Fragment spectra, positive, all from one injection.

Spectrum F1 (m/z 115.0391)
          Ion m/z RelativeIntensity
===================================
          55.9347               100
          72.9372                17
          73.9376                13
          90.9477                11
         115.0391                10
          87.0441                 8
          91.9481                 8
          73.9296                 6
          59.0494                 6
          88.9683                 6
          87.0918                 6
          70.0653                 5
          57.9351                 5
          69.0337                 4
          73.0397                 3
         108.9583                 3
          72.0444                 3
Composition C5H7O3+; not identified further. A better scan would help confirm this. Much of the strong signal is not assigned to this ion. RT 167 s.

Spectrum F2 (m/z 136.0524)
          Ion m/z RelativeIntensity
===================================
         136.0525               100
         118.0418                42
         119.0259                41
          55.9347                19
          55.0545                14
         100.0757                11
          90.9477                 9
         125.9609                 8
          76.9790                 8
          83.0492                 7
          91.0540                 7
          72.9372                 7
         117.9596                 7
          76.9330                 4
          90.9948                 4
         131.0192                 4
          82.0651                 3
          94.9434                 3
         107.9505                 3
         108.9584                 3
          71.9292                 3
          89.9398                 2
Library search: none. No formula scored well. Losses from the precursor: NH3 to 119.0259, H2O to 118.0418, HCl to 100.0757, C3H9N to 76.9790. By mass alone: 100.0757 C5H10NO+, 91.0540 C7H7+, 83.0492 C5H7O+, 55.0545 C4H7+. RT 166 s.

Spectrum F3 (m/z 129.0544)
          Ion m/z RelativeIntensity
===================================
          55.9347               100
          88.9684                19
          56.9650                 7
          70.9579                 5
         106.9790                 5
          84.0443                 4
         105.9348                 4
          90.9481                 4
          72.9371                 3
Ion formula probably C6H9O3+. Much of the strong signal is not assigned to this ion. RT 165 s.

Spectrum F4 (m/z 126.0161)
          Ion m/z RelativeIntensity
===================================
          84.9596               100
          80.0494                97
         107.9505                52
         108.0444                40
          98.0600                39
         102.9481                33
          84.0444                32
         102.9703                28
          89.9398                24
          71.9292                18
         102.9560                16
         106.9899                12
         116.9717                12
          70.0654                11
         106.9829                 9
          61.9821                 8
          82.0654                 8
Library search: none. No formula scored well. RT 169 s.

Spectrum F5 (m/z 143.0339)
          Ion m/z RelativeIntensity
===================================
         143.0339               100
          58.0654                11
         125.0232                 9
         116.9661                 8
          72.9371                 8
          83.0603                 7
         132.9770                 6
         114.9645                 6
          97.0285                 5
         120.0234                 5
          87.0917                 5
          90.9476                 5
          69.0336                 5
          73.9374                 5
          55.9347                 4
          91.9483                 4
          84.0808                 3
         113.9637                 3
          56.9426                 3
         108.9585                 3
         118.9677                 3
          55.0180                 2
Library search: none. No formula scored well. Losses from the precursor: H2O to 125.0232, CH2O2 to 97.0285, C2H2O3 to 69.0336. By mass alone: 125.0232 C6H5O3+, 97.0285 C5H5O2+, 69.0336 C4H5O+, 55.0180 C3H3O+. RT 170 s.

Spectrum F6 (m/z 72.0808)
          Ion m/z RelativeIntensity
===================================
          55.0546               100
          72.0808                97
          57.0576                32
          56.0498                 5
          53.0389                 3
Composition C4H10N+; not identified further. Estimated probability 1.00. RT 175 s.
Assigned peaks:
- m/z 55.0546 C4H7+
- m/z 56.0498 C3H6N+
- m/z 72.0808 precursor

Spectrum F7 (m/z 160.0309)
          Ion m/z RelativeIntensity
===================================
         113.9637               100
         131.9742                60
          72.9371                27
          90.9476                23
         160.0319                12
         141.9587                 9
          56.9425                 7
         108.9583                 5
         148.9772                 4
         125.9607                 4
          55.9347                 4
Reads as inorganic or metal-containing ion. Estimated probability 0.80. RT 174 s.

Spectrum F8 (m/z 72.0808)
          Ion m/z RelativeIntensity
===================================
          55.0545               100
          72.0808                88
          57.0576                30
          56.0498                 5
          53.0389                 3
Composition C4H10N+; not identified further. Estimated probability 1.00. RT 168 s.
Assigned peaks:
- m/z 55.0545 C4H7+
- m/z 56.0498 C3H6N+
- m/z 72.0808 precursor

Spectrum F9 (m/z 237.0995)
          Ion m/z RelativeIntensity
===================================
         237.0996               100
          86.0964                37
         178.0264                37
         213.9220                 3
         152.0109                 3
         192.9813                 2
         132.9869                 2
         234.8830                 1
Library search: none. No formula scored well. Losses from the precursor: C3H9N to 178.0264. By mass alone: 86.0964 C5H12N+. RT 173 s.

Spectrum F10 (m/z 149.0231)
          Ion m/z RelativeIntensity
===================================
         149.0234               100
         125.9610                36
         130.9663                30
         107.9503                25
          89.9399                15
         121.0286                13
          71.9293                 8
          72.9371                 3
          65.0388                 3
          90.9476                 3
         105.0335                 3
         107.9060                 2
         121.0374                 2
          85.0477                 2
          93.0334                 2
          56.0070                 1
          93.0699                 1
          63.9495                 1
Reads as inorganic or metal-containing ion. Estimated probability 0.80. RT 166 s.

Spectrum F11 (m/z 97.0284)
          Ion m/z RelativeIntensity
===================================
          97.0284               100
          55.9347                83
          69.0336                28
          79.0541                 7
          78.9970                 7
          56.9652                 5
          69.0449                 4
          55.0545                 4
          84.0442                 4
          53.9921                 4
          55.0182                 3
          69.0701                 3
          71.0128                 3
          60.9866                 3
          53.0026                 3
Ion formula probably C5H5O2+. RT 166 s.

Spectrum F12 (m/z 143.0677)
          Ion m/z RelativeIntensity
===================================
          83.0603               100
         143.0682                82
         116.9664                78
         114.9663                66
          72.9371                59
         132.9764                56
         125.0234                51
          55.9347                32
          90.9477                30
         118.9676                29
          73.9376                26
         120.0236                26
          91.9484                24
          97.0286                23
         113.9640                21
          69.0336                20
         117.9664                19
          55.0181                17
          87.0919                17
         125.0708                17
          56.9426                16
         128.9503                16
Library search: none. No formula scored well. By mass alone: 97.0286 C5H5O2+, 83.0603 C4H7N2+, 69.0336 C4H5O+. RT 168 s.

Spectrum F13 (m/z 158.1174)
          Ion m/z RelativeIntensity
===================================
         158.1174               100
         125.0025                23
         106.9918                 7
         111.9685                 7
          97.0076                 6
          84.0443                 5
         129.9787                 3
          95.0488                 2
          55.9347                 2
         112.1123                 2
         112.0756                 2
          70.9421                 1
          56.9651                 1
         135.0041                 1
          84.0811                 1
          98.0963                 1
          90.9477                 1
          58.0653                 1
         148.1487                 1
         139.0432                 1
Ion formula probably C8H16NO2+. A better scan would help confirm this. RT 171 s.

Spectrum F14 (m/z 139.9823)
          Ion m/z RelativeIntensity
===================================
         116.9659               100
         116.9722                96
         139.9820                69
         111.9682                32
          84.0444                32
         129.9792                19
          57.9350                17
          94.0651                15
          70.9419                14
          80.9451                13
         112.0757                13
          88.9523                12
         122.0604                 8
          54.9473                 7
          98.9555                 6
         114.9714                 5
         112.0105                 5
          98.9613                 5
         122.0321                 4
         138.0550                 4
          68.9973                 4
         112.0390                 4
Reads as inorganic or metal-containing ion. Estimated probability 0.80. RT 168 s.

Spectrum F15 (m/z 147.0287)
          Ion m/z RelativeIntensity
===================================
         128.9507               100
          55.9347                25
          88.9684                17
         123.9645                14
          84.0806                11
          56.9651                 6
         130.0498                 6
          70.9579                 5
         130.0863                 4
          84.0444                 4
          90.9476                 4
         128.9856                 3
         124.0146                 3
Reads as inorganic or metal-containing ion. Estimated probability 0.80. RT 169 s.

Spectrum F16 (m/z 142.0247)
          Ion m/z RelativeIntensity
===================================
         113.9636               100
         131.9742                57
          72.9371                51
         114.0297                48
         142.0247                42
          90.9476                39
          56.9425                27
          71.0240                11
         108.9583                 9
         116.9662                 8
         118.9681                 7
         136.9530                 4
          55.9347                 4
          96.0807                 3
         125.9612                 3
Reads as inorganic or metal-containing ion. Estimated probability 0.80. RT 165 s.

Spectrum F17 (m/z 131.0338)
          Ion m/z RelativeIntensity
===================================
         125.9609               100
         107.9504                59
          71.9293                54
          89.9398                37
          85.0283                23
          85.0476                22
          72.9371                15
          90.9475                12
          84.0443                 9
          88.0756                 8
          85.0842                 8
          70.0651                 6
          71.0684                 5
Ion formula probably C5H7O4+. Much of the strong signal is not assigned to this ion. RT 165 s.

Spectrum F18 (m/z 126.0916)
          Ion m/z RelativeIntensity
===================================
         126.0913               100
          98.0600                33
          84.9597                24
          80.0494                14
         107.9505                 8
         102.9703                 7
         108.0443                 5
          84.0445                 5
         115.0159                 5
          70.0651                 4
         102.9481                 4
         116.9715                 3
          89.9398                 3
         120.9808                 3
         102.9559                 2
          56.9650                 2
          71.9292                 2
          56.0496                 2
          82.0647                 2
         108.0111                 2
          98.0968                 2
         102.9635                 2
Ion formula probably C7H12NO+. RT 175 s.

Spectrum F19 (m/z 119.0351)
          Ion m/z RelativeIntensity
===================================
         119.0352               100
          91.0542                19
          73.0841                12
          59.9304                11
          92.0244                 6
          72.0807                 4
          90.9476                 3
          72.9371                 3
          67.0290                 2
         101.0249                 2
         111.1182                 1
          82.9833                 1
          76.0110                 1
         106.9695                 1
Composition C5H3N4+; not identified further. Another ion of the same compound would help confirm this. RT 174 s.

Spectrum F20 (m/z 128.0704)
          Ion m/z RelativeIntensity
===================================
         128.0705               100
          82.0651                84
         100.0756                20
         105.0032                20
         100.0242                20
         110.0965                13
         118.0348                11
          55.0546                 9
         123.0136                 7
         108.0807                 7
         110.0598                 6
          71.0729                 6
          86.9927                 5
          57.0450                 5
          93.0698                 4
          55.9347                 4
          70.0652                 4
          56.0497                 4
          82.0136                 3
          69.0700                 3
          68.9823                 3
Composition C6H10NO2+; not identified further. A better scan would help confirm this. Estimated probability 0.95. RT 172 s.
Assigned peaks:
- m/z 55.0546 C4H7+
- m/z 56.0497 C3H6N+
- m/z 70.0652 C4H8N+
- m/z 82.0651 C5H8N+
- m/z 100.0756 C5H10NO+
- m/z 110.0598 C6H8NO+
- m/z 128.0705 precursor

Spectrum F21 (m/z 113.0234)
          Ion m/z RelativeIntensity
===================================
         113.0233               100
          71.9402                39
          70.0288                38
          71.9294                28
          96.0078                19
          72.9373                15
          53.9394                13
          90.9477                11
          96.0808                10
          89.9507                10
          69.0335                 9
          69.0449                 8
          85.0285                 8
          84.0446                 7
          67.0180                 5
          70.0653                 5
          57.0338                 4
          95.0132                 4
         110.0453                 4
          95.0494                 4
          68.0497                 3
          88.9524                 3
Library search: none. No formula scored well. Losses from the precursor: CO to 85.0285, CO2 to 69.0335, CH2O2 to 67.0180. By mass alone: 95.0132 C5H3O2+, 85.0285 C4H5O2+, 69.0335 C4H5O+, 67.0180 C4H3O+, 57.0338 C3H5O+. RT 173 s.

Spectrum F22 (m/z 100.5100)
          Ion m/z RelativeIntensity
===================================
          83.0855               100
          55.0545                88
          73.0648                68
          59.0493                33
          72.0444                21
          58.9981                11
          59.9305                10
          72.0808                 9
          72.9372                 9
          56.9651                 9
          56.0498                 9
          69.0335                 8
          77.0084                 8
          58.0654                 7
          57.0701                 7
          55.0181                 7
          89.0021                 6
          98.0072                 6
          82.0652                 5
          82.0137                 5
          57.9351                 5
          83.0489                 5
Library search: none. No formula scored well. RT 168 s.

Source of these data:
Source: Homo sapiens
Method: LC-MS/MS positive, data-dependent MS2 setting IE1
Material: serum
Data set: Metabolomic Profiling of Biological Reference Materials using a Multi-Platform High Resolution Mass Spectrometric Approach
